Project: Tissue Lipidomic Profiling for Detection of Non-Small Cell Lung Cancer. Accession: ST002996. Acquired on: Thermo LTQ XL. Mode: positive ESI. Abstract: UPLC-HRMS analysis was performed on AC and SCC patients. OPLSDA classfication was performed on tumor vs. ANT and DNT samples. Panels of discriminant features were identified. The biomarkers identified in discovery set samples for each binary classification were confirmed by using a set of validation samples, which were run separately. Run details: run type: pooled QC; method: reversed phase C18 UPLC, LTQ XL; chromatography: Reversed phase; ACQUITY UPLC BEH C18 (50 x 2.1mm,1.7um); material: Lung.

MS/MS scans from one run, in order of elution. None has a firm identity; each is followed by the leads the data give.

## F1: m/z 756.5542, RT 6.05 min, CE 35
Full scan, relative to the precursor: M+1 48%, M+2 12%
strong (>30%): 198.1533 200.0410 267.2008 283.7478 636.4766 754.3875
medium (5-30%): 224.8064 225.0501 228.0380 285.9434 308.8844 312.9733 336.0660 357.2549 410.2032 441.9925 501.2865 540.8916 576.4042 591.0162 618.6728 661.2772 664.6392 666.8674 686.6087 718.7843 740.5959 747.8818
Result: Ion formula C42H79NO8P+; adduct and structure open. This scan alone may not settle the call. Some main peaks are unassigned, so the spectrum may be mixed.

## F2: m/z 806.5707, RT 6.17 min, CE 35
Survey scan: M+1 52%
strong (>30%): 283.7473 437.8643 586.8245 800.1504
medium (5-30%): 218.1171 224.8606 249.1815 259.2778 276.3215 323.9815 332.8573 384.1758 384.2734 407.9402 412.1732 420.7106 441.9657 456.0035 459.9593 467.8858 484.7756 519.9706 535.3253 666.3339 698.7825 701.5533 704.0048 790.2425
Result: Ion formula C46H81NO8P+; adduct and structure open. This scan alone may not settle the call. Some main peaks are unassigned, so the spectrum may be mixed.

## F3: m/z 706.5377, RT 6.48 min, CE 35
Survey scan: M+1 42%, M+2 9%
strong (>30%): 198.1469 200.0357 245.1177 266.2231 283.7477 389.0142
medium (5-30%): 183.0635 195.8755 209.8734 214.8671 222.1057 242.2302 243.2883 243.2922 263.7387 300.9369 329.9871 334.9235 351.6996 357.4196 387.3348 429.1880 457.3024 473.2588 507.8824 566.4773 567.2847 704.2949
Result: Ion formula C38H77NO8P+; adduct and structure open. This scan alone may not settle the call. Some main peaks are unassigned, so the spectrum may be mixed.

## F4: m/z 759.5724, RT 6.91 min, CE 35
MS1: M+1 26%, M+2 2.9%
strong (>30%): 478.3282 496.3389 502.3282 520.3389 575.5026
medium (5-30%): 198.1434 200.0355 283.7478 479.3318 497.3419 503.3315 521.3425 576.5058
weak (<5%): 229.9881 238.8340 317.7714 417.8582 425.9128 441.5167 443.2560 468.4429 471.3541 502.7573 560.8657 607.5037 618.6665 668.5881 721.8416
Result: Probably PC 34:2, C42H80NO8P, as [M+H]+. The selected precursor is its M+1 isotope peak. Confidence 0.86.

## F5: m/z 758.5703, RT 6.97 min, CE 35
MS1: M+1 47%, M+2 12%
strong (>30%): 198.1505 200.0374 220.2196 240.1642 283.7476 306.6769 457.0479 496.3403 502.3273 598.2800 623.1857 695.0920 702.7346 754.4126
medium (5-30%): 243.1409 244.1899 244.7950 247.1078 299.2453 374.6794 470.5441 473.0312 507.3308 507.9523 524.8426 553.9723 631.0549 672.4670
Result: Ion formula C42H81NO8P+; adduct and structure open. This scan alone may not settle the call.

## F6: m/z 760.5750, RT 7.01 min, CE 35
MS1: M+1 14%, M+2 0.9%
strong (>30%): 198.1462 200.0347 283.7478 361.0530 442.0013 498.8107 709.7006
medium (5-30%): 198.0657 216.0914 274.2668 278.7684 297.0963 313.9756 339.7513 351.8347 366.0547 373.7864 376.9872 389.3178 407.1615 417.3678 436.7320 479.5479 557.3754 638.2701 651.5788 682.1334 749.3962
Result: Ion formula probably C42H81NO8P+. The selected precursor is its M+2 isotope peak.

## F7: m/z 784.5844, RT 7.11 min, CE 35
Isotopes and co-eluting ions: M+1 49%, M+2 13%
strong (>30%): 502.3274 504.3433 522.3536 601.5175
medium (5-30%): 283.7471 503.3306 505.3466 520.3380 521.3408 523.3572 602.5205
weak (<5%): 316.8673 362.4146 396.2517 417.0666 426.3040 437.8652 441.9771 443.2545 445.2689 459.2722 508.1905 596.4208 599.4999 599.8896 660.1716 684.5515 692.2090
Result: A weak lead: PC 36:3, C44H82NO8P, [M+H]+. Confidence 0.64.
Assigned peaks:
  443.2545 C23H40O6P+
  502.3274 C26H49NO6P+
  504.3433 C26H51NO6P+
  520.3380 C26H51NO7P+
  522.3536 C26H53NO7P+
  601.5175 C39H69O4+

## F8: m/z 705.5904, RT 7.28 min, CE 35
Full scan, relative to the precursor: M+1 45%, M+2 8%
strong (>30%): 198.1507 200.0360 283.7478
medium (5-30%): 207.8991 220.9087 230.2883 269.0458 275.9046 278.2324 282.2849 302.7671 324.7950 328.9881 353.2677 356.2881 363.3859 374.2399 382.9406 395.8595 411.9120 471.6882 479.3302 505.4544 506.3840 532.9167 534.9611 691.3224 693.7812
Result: Ion formula C39H82N2O6P+; adduct and structure open. This scan alone may not settle the call. Some main peaks are unassigned, so the spectrum may be mixed.
